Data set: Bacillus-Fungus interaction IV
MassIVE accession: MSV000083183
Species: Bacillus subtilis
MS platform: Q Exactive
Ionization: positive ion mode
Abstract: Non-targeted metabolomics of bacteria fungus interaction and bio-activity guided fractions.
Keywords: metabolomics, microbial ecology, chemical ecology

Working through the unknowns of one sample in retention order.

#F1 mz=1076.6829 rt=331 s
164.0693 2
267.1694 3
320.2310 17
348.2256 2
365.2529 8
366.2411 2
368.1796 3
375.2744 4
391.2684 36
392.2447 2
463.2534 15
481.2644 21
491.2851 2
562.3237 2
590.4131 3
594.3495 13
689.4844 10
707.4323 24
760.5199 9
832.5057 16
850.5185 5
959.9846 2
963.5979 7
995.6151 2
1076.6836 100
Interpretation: Tentatively CCC(C)CCCCCCCCC(O)CC(=O)NC(CCC(=O)O)C(=O)NC(CC(C)C)C(=O)NC(CC(C)C)C(=O)NC(C(=O)NC(CC(=O)O)C(=O)NC(CC(C)C)C(=O)NC(CC(C)C)C(=O)O)C(C)C or a related isomer (C53H95N7O14, [M+Na]+). Likely class: Carboxylic acids and derivatives. (p = 0.51).
Chance of each structure for C53H95N7O14 [M+Na]+: 14% CC(C)CCCCCCCCCC(O)CC(=O)NC(CCC(=O)O)C(=O)NC(CC(C)C)C(=O)NC(CC(C)C)C(=O)NC(C(=O)NC(CC(=O)O)C(=O)NC(CC(C)C)C(=O)NC(CC(C)C)C(=O)O)C(C)C; 13% CCC(C)CCCCCCCCC(O)CC(=O)NC(CCC(=O)O)C(=O)NC(CC(C)C)C(=O)NC(CC(C)C)C(=O)NC(C(=O)NC(CC(=O)O)C(=O)NC(CC(C)C)C(=O)NC(CC(C)C)C(=O)O)C(C)C; 3% Gageostatin B, CCC(C)CC(C)CCCCCC(O)CC(=O)NC(CCC(=O)O)C(=O)NC(CC(C)C)C(=O)NC(CC(C)C)C(=O)NC(C(=O)NC(CC(=O)O)C(=O)NC(CC(C)C)C(=O)NC(CC(C)C)C(=O)O)C(C)C; 70% other
Assigned peaks: m/z 963.5979 C47H84N6NaO13+; m/z 1076.6836 C53H95N7NaO14+ (precursor)

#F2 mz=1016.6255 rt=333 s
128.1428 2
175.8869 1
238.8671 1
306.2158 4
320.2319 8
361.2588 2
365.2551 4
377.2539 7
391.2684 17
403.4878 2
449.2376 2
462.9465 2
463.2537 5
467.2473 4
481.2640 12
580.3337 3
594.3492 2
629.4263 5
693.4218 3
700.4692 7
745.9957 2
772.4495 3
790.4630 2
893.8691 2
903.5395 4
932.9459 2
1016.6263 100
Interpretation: Tentatively CCCCCCCCCC1CC(=O)NC(CCC(=O)O)C(=O)NC(CC(C)C)C(=O)NC(CC(C)C)C(=O)NC(C(C)C)C(=O)NC(CC(=O)O)C(=O)NC(CC(C)C)C(=O)NC(CC(C)C)C(=O)O1 or a related isomer (C50H87N7O13, [M+Na]+). Likely class: Peptidomimetics. (p = 0.52).
Chance of each structure for C50H87N7O13 [M+Na]+: 8% Lipopeptide NO, CC(C)CCCCCCC1CC(=O)NC(CCC(=O)O)C(=O)NC(CC(C)C)C(=O)NC(CC(C)C)C(=O)NC(C(C)C)C(=O)NC(CC(=O)O)C(=O)NC(CC(C)C)C(=O)NC(CC(C)C)C(=O)O1; 6% CCCCCCCCCC1CC(=O)NC(CCC(=O)O)C(=O)NC(CC(C)C)C(=O)NC(CC(C)C)C(=O)NC(C(C)C)C(=O)NC(CC(=O)O)C(=O)NC(CC(C)C)C(=O)NC(CC(C)C)C(=O)O1; 86% other
Assigned peaks: m/z 128.1428 C8H18N+; m/z 306.2158 C15H29N3NaO2+; m/z 320.2319 C16H31N3NaO2+; m/z 790.4630 C40H64N5O11+; m/z 903.5395 C44H76N6NaO12+; m/z 1016.6263 C50H87N7NaO13+ (precursor)

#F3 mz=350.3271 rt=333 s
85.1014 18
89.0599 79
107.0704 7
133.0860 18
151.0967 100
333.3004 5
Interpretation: Tentatively 2-[2-(2-tridecoxyethoxy)ethoxy]ethanol, CCCCCCCCCCCCCOCCOCCOCCO or a related isomer (C19H40O4, [M+NH4]+). Likely class: Organooxygen compounds. (p = 0.56).
Chance of each structure for C19H40O4 [M+NH4]+: 56% 2-[2-(2-tridecoxyethoxy)ethoxy]ethanol, CCCCCCCCCCCCCOCCOCCOCCO; 7% 2-[2-[2-(11-methyldodecoxy)ethoxy]ethoxy]ethanol, CC(C)CCCCCCCCCCOCCOCCOCCO; 37% other
Assigned peaks: m/z 85.1014 C6H13+; m/z 107.0704 C4H11O3+; m/z 151.0967 C6H15O4+; m/z 333.3004 C19H41O4+ (NH3 lost)

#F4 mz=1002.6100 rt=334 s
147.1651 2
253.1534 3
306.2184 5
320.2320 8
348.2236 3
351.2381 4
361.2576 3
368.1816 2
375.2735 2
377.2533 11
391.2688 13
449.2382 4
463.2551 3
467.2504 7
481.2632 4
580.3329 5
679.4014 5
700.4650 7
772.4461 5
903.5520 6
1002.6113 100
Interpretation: Tentative composition C49H85N7NaO13+. (p = 0.53).
Assigned peaks: m/z 320.2320 C16H31N3NaO2+; m/z 903.5520 C45H78N5NaO12+•; m/z 1002.6113 C49H85N7NaO13+ (precursor)

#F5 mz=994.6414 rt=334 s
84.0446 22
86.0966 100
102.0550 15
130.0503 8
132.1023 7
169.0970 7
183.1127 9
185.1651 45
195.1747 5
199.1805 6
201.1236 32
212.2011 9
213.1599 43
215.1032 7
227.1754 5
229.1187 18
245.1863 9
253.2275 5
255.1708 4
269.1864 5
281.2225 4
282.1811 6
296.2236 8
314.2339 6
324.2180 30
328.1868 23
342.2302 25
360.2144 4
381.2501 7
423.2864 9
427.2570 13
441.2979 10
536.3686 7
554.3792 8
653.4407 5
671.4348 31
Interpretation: Tentatively CC(C)CCCCCCCC1CC(=O)NC(CCC(=O)O)C(=O)NC(CC(C)C)C(=O)NC(CC(C)C)C(=O)NC(C(C)C)C(=O)NC(CC(=O)O)C(=O)NC(CC(C)C)C(=O)NC(C(C)C)C(=O)O1 or a related isomer (C50H87N7O13, [M+H]+). Likely class: Peptidomimetics. (p = 0.52).
Chance of each structure for C50H87N7O13 [M+H]+: 22% CC(C)CCCCCCCC1CC(=O)NC(CCC(=O)O)C(=O)NC(CC(C)C)C(=O)NC(CC(C)C)C(=O)NC(C(C)C)C(=O)NC(CC(=O)O)C(=O)NC(CC(C)C)C(=O)NC(C(C)C)C(=O)O1; 4% CCC(C)CCCCCCC1CC(=O)NC(CCC(=O)O)C(=O)NC(CC(C)C)C(=O)NC(CC(C)C)C(=O)NC(C(C)C)C(=O)NC(CC(=O)O)C(=O)NC(CC(C)C)C(=O)NC(C(C)C)C(=O)O1; 3% CC(C)CCCCCCCC1CC(=O)NC(CCC(=O)O)C(=O)NC(C(C)C)C(=O)NC(CC(C)C)C(=O)NC(C(C)C)C(=O)NC(CC(=O)O)C(=O)NC(CC(C)C)C(=O)NC(CC(C)C)C(=O)O1 (in silico); 71% other
Assigned peaks: m/z 84.0446 C4H6NO+; m/z 86.0966 C5H12N+; m/z 102.0550 C4H8NO2+; m/z 130.0503 C5H8NO3+; m/z 132.1023 C6H14NO2+; m/z 169.0970 C8H13N2O2+; m/z 183.1127 C9H15N2O2+; m/z 185.1651 C10H21N2O+; m/z 195.1747 C13H23O+; m/z 199.1805 C11H23N2O+; m/z 201.1236 C9H17N2O3+; m/z 212.2011 C13H26NO+; m/z 213.1599 C11H21N2O2+; m/z 215.1032 C9H15N2O4+; m/z 227.1754 C12H23N2O2+; m/z 229.1187 C10H17N2O4+; m/z 245.1863 C12H25N2O3+; m/z 253.2275 C15H29N2O+; m/z 255.1708 C13H23N2O3+; m/z 269.1864 C14H25N2O3+; m/z 281.2225 C16H29N2O2+; m/z 282.1811 C14H24N3O3+; m/z 296.2236 C17H30NO3+; m/z 328.1868 C15H26N3O5+; m/z 342.2302 C19H28N5O+

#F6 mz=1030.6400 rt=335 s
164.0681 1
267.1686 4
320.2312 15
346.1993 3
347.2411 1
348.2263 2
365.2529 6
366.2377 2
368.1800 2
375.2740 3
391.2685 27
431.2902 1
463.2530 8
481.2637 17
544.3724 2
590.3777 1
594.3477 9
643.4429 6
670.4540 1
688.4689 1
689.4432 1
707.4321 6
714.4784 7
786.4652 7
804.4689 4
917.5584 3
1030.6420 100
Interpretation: Likely formula C51H89N7O13 ([M+Na]+, ion C51H89N7NaO13+). (p = 0.99).
Chance of each structure for C51H89N7O13 [M+Na]+: 17% Surfactin A, CC(C)CCCCCCCC1CC(=O)NC(CCC(=O)O)C(=O)NC(CC(C)C)C(=O)NC(CC(C)C)C(=O)NC(C(C)C)C(=O)NC(CC(=O)O)C(=O)NC(CC(C)C)C(=O)NC(CC(C)C)C(=O)O1; 8% CCC(C)C1NC(=O)C(CC(C)C)NC(=O)C(CC(=O)O)NC(=O)C(C(C)C)NC(=O)C(CC(C)C)NC(=O)C(CC(C)C)NC(=O)C(CCC(=O)O)NC(=O)CC(CCCCCCCC(C)C)OC1=O; 8% CCC(C)CCCCCCC1CC(=O)NC(CCC(=O)O)C(=O)NC(CC(C)C)C(=O)NC(CC(C)C)C(=O)NC(C(C)C)C(=O)NC(CC(=O)O)C(=O)NC(CC(C)C)C(=O)NC(CC(C)C)C(=O)O1; 6% CCC(C)CCCCCCC1CC(=O)NC(CCC(=O)O)C(=O)NC(CC(C)C)C(=O)NC(CC(C)C)C(=O)NC(C(C)C)C(=O)NC(CC(=O)O)C(=O)NC(CC(C)C)C(=O)NC(C(C)CC)C(=O)O1; 3% Gageostatin C, CCC(C)CC(C)CCCC=CC(=O)NC(CCC(=O)O)C(=O)NC(CC(C)C)C(=O)NC(CC(C)C)C(=O)NC(C(=O)NC(CC(=O)O)C(=O)NC(CC(C)C)C(=O)NC(CC(C)C)C(=O)O)C(C)C; 58% other
Assigned peaks: m/z 267.1686 C12H24N2NaO3+; m/z 320.2312 C16H31N3NaO2+; m/z 348.2263 C17H31N3NaO3+; m/z 1030.6420 C51H89N7NaO13+ (precursor)

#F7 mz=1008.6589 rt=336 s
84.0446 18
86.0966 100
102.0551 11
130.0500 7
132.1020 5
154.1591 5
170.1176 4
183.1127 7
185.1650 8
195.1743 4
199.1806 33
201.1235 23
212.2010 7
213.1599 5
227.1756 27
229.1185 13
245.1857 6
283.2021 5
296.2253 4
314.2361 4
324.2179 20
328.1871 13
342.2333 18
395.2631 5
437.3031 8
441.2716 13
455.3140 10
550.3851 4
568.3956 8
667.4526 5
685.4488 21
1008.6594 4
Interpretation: Likely formula C51H89N7O13 ([M+H]+, ion C51H90N7O13+). Likely class: Peptidomimetics. (p = 0.99).
Chance of each structure for C51H89N7O13 [M+H]+: 30% Surfactin A, CC(C)CCCCCCCC1CC(=O)NC(CCC(=O)O)C(=O)NC(CC(C)C)C(=O)NC(CC(C)C)C(=O)NC(C(C)C)C(=O)NC(CC(=O)O)C(=O)NC(CC(C)C)C(=O)NC(CC(C)C)C(=O)O1; 16% CCC(C)CCCCCCC1CC(=O)NC(CCC(=O)O)C(=O)NC(CC(C)C)C(=O)NC(CC(C)C)C(=O)NC(C(C)C)C(=O)NC(CC(=O)O)C(=O)NC(CC(C)C)C(=O)NC(C(C)CC)C(=O)O1; 16% CCC(C)CCCCCCC1CC(=O)NC(CCC(=O)O)C(=O)NC(CC(C)C)C(=O)NC(CC(C)C)C(=O)NC(C(C)C)C(=O)NC(CC(=O)O)C(=O)NC(CC(C)C)C(=O)NC(CC(C)C)C(=O)O1; 13% CCC(C)C1NC(=O)C(CC(C)C)NC(=O)C(CC(=O)O)NC(=O)C(C(C)C)NC(=O)C(CC(C)C)NC(=O)C(CC(C)C)NC(=O)C(CCC(=O)O)NC(=O)CC(CCCCCCCC(C)C)OC1=O; 25% other
Assigned peaks: m/z 84.0446 C4H6NO+; m/z 86.0966 C5H12N+; m/z 102.0551 C4H8NO2+; m/z 130.0500 C5H8NO3+; m/z 132.1020 C6H14NO2+; m/z 154.1591 C10H20N+; m/z 170.1176 C9H16NO2+; m/z 183.1127 C9H15N2O2+; m/z 185.1650 C10H21N2O+; m/z 195.1743 C13H23O+; m/z 199.1806 C11H23N2O+; m/z 201.1235 C9H17N2O3+; m/z 212.2010 C13H26NO+; m/z 213.1599 C11H21N2O2+; m/z 227.1756 C12H23N2O2+; m/z 229.1185 C10H17N2O4+; m/z 245.1857 C12H25N2O3+; m/z 283.2021 C15H27N2O3+; m/z 342.2333 C26H30+•; m/z 1008.6594 C51H90N7O13+ (precursor)

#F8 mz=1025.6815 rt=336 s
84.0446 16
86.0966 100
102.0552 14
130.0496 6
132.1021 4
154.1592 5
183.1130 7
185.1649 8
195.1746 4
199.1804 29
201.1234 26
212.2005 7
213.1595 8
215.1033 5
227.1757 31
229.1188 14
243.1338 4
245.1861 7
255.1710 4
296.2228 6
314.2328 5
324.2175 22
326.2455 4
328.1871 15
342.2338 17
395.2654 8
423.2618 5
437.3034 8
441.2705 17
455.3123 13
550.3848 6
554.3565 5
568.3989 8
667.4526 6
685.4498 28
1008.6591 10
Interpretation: Tentatively CCC(C)CCCCCCC1CC(=O)NC(CCC(=O)O)C(=O)NC(CC(C)C)C(=O)NC(CC(C)C)C(=O)NC(C(C)C)C(=O)NC(CC(=O)O)C(=O)NC(CC(C)C)C(=O)NC(C(C)CC)C(=O)O1 or a related isomer (C51H89N7O13, [M+NH4]+). (p = 0.51).
Chance of each structure for C51H89N7O13 [M+NH4]+: 24% Surfactin A, CC(C)CCCCCCCC1CC(=O)NC(CCC(=O)O)C(=O)NC(CC(C)C)C(=O)NC(CC(C)C)C(=O)NC(C(C)C)C(=O)NC(CC(=O)O)C(=O)NC(CC(C)C)C(=O)NC(CC(C)C)C(=O)O1; 12% CCC(C)CCCCCCC1CC(=O)NC(CCC(=O)O)C(=O)NC(CC(C)C)C(=O)NC(CC(C)C)C(=O)NC(C(C)C)C(=O)NC(CC(=O)O)C(=O)NC(CC(C)C)C(=O)NC(C(C)CC)C(=O)O1; 9% CCC(C)C1NC(=O)C(CC(C)C)NC(=O)C(CC(=O)O)NC(=O)C(C(C)C)NC(=O)C(CC(C)C)NC(=O)C(CC(C)C)NC(=O)C(CCC(=O)O)NC(=O)CC(CCCCCCCC(C)C)OC1=O; 3% CCC(C)CCCCCCC1CC(=O)NC(CCC(=O)O)C(=O)NC(CC(C)C)C(=O)NC(CC(C)C)C(=O)NC(C(C)C)C(=O)NC(CC(=O)O)C(=O)NC(CC(C)C)C(=O)NC(CC(C)C)C(=O)O1; 52% other
Assigned peaks: m/z 84.0446 C4H6NO+; m/z 86.0966 C5H12N+; m/z 102.0552 C4H8NO2+; m/z 130.0496 C5H8NO3+; m/z 132.1021 C6H14NO2+; m/z 154.1592 C10H20N+; m/z 183.1130 C9H15N2O2+; m/z 185.1649 C10H21N2O+; m/z 195.1746 C13H23O+; m/z 199.1804 C11H23N2O+; m/z 201.1234 C9H17N2O3+; m/z 212.2005 C13H26NO+; m/z 213.1595 C11H21N2O2+; m/z 227.1757 C12H23N2O2+; m/z 229.1188 C10H17N2O4+; m/z 243.1338 C11H19N2O4+; m/z 245.1861 C12H25N2O3+; m/z 255.1710 C13H23N2O3+; m/z 296.2228 C17H30NO3+; m/z 314.2328 C17H32NO4+; m/z 1008.6591 C51H90N7O13+ (NH3 lost)
